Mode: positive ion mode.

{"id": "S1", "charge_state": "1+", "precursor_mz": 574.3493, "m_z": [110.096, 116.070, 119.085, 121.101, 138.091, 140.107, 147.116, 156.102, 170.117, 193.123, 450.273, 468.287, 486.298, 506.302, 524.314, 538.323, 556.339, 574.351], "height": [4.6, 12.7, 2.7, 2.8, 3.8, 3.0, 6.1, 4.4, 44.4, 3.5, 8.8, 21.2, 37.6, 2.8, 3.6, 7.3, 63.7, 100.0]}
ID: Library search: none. Tentative formulas, best first: C29H53NO8P+ (92% of fragment height); C34H49NNaO5+ (92% of fragment height). Top candidate: [M+H]+ of C29H52NO8P. If C29H53NO8P+: main product ions: 556.339 C29H51NO7P+, 524.314 C28H47NO6P+, 506.302 C28H45NO5P+, 486.298 C25H45NO6P+, 468.287 C25H43NO5P+, 193.123 C12H17O2+, 170.117 C9H16NO2+, 156.102 C8H14NO2+, 147.116 C11H15+, 140.107 C8H14NO+, 138.091 C8H12NO+, 121.101 C9H13+, 119.085 C9H11+, 116.070 C5H10NO2+, 110.096 C7H12N+. Mass differences fit H2O to 556.339. RT 12.0 min.

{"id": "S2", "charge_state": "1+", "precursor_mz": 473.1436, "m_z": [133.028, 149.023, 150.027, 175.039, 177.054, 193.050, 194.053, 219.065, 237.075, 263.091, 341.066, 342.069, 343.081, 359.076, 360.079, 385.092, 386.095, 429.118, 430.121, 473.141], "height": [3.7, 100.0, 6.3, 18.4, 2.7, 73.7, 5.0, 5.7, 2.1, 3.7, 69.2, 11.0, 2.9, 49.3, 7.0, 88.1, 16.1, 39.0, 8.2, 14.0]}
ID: Tentatively O=C1OCCOCCOC(=O)c2cccc(c2)C(=O)OCCOCCOC(=O)c2cccc1c2 or a related isomer (C24H24O10, [M+H]+). RT 11.9 min.
Chance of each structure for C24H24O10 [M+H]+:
  O=C1OCCOCCOC(=O)c2ccc(cc2)C(=O)OCCOCCOC(=O)c2ccc1cc2: 0.30
  O=C1OCCOCCOC(=O)c2cccc(c2)C(=O)OCCOCCOC(=O)c2cccc1c2: 0.10
  O=C1OCCOCCOC(=O)c2ccccc2C(=O)OCCOCCOC(=O)c2ccccc21: 0.05
  not listed: 0.55
Peak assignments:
  m/z 473.141 C24H25O10+ precursor
  m/z 429.118 C22H21O9+ (C2H4O lost)
  m/z 385.092 C20H17O8+ (C4H8O2 lost)
  m/z 359.076 C18H15O8+ (C6H10O2 lost)
  m/z 341.066 C18H13O7+ (C6H12O3 lost)
  m/z 219.065 C12H11O4+
  m/z 193.050 C10H9O4+
  m/z 175.039 C10H7O3+
  m/z 149.023 C8H5O3+

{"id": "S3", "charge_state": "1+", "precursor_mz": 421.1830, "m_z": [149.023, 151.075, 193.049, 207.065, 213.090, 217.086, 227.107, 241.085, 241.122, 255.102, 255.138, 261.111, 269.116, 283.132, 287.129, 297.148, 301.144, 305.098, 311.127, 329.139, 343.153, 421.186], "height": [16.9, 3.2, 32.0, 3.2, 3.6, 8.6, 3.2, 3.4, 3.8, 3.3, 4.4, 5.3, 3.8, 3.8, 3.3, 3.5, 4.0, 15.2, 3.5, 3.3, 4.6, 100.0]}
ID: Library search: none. No confident formula. RT 12.2 min.

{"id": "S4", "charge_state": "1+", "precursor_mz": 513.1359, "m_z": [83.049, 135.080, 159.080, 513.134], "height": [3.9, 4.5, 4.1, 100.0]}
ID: Tentative composition C24H26NaO11+. A better scan would help confirm this. RT 11.9 min.
Peak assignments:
  m/z 513.134 C24H26NaO11+ precursor
  m/z 159.080 C11H11O+
  m/z 135.080 C9H11O+
  m/z 83.049 C5H7O+

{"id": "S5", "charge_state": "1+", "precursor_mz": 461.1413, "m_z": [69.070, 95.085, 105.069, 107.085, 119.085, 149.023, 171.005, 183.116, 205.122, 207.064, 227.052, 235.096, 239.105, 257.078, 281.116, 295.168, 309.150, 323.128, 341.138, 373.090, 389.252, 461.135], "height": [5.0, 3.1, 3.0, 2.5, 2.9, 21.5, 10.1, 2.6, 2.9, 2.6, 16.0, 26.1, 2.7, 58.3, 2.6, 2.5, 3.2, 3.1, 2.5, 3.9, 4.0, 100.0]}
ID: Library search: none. Tentative formulas, best first: C21H24F3O8+ (90% of fragment height); C21H26NaO10+ (86% of fragment height). Top candidate: [M+H]+ of C21H23F3O8. If C21H24F3O8+: assigned ions: 373.090 C17H16F3O6+, 341.138 C20H21O5+, 295.168 C20H23O2+, 257.078 C13H12F3O2+, 239.105 C16H15O2+, 227.052 C8H10F3O4+, 207.064 C11H11O4+, 183.116 C14H15+, 171.005 C8H2F3O+, 149.023 C8H5O3+, 119.085 C9H11+, 107.085 C8H11+, 105.069 C8H9+, 95.085 C7H11+, 69.070 C5H9+. RT 12.4 min.

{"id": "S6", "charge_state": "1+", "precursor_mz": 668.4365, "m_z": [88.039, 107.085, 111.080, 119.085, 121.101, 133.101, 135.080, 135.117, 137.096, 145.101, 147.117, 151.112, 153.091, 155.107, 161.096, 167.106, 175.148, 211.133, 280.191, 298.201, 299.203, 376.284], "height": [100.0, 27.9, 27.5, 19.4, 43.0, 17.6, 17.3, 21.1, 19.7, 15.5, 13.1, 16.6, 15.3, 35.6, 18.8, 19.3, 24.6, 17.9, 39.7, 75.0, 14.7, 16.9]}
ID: Tentative composition C36H62NO10+. RT 12.4 min.
Peak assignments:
  m/z 376.284 C23H38NO3+
  m/z 298.201 C16H28NO4+
  m/z 280.191 C16H26NO3+
  m/z 211.133 C12H19O3+
  m/z 175.148 C13H19+
  m/z 167.106 C10H15O2+
  m/z 161.096 C11H13O+
  m/z 155.107 C9H15O2+
  m/z 153.091 C9H13O2+
  m/z 151.112 C10H15O+
  m/z 147.117 C11H15+
  m/z 145.101 C11H13+
  m/z 137.096 C9H13O+
  m/z 135.117 C10H15+
  m/z 135.080 C9H11O+
  m/z 133.101 C10H13+
  m/z 121.101 C9H13+
  m/z 119.085 C9H11+
  m/z 111.080 C7H11O+
  m/z 107.085 C8H11+
  m/z 88.039 C3H6NO2+

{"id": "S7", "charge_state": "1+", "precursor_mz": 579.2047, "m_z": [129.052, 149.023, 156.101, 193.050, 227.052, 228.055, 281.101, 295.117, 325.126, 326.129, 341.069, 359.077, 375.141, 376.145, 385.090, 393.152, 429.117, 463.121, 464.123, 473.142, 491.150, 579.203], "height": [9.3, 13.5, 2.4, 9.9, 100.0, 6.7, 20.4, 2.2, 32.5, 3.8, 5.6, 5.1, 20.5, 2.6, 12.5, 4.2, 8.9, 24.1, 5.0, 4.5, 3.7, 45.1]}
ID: Likely formula C26H36O13 ([M+Na]+, ion C26H36NaO13+). A better scan would help confirm this. RT 12.1 min.
Peak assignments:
  m/z 579.203 C26H36NaO13+ precursor
  m/z 473.142 C24H25O10+ (C2H11NaO3 lost)
  m/z 463.121 C20H24NaO11+ (C6H12O2 lost)
  m/z 393.152 C18H26NaO8+ (C8H10O5 lost)
  m/z 375.141 C18H24NaO7+
  m/z 341.069 C9H18NaO12+
  m/z 325.126 C14H22NaO7+
  m/z 281.101 C14H17O6+
  m/z 227.052 C8H12NaO6+
  m/z 193.050 C10H9O4+
  m/z 149.023 C8H5O3+
  m/z 129.052 C4H10NaO3+

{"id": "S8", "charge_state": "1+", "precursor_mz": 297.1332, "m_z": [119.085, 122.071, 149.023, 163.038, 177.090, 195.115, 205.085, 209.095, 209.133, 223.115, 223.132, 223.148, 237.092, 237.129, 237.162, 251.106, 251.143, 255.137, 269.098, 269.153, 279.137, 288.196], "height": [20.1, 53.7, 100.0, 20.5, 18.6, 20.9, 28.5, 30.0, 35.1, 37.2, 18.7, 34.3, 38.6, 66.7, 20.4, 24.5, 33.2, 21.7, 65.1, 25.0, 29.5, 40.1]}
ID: Tentative composition C15H21O6+. A better scan would help confirm this. RT 12.4 min.

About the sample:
Source given for the study: environmental samples
Acquired on: Q Exactive
Preparation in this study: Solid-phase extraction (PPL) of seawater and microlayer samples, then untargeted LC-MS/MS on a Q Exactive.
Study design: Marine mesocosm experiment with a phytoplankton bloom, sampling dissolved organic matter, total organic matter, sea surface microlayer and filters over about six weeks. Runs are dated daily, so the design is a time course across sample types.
Sample: extract: solid-phase extraction (PPL); material: dissolved organic matter; setting: seaspray mesocosm
Title: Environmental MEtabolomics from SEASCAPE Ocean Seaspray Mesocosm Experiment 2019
